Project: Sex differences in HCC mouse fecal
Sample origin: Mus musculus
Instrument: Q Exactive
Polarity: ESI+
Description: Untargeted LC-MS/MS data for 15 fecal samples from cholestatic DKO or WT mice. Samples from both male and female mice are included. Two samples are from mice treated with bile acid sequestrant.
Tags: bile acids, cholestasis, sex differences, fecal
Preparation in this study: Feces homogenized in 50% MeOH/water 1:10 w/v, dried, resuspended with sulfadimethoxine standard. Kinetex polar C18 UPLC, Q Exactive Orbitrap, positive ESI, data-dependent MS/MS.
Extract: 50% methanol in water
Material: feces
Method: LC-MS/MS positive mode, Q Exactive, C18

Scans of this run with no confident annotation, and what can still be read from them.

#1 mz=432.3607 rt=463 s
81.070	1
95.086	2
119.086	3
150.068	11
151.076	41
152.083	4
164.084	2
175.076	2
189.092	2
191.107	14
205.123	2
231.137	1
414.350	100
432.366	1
Precursor loses H2O to 414.350. Ranked ion formulas (unconfirmed): C24H51NO3P+ (score 0.29, explains 97%).

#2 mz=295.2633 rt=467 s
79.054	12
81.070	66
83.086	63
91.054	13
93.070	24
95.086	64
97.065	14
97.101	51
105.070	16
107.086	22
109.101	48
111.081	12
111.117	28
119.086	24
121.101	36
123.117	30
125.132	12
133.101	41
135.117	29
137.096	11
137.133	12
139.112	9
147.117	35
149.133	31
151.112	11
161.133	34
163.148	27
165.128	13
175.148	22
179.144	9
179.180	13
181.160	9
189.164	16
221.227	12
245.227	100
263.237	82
A weak lead: FA 18:1;O methyl ester, C19H36O3, [M+H-H2O]+.
Peak formulas, by exact mass: 79.054 C6H7+; 81.070 C6H9+; 83.086 C6H11+; 91.054 C7H7+; 93.070 C7H9+; 95.086 C7H11+; 97.065 C6H9O+; 97.101 C7H13+; 105.070 C8H9+; 107.086 C8H11+; 109.101 C8H13+; 111.081 C7H11O+; 111.117 C8H15+; 119.086 C9H11+; 121.101 C9H13+; 123.117 C9H15+; 125.132 C9H17+; 133.101 C10H13+; 135.117 C10H15+; 137.096 C9H13O+; 137.133 C10H17+; 139.112 C9H15O+; 147.117 C11H15+; 149.133 C11H17+; 151.112 C10H15O+; 161.133 C12H17+; 163.148 C12H19+; 165.128 C11H17O+; 179.144 C12H19O+; 179.180 C13H23+; 181.160 C12H21O+; 221.227 C16H29+ loss of C3H6O2; 245.227 C18H29+ loss of CH6O2; 263.237 C18H31O+ loss of CH4O

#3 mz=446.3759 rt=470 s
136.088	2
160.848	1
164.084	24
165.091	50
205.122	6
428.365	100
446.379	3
Precursor loses H2O to 428.365. Ranked ion formulas (unconfirmed): C25H53NO3P+ (score 0.21, explains 96%); C27H48N3O2+ (score 0.20, explains 96%).

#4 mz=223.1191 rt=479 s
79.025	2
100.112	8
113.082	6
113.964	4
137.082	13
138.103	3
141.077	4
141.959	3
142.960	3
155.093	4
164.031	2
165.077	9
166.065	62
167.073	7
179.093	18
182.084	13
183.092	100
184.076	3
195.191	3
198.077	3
Fragments with one fitting formula: 137.082 C6H9N4+, 113.082 C4H9N4+, 100.112 C6H14N+.

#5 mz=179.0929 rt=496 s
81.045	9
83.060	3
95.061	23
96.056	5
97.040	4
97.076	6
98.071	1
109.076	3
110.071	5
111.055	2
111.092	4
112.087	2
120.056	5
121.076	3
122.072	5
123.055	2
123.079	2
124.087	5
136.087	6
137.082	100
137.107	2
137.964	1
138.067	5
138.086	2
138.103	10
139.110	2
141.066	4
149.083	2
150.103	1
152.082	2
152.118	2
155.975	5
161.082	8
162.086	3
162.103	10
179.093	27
Ion C8H11N4O+, likely [M+H]+ of C8H10N4O; structure open.
Peak formulas, by exact mass: 81.045 C4H5N2+ loss of C4H6N2O; 95.061 C5H7N2+ loss of C3H4N2O; 96.056 C4H6N3+ loss of C4H5NO; 97.040 C4H5N2O+ loss of C4H6N2; 97.076 C5H9N2+ loss of C3H2N2O; 110.071 C5H8N3+ loss of C3H3NO; 120.056 C6H6N3+ loss of C2H5NO; 122.072 C6H8N3+ loss of C2H3NO; 124.087 C6H10N3+ loss of C2HNO; 136.087 C7H10N3+ loss of HNCO; 137.082 C6H9N4+ loss of C2H2O; 138.067 C6H8N3O+ loss of C2H3N; 161.082 C8H9N4+ loss of H2O; 179.093 C8H11N4O+ precursor

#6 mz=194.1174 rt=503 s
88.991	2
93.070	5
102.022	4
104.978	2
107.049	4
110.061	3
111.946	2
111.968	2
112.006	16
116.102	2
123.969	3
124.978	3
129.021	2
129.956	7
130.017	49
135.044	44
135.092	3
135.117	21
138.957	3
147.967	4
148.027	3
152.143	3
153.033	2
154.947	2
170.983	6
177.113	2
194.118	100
Ion formula C11H16NO2+; adduct and structure open. This scan alone may not settle the call.
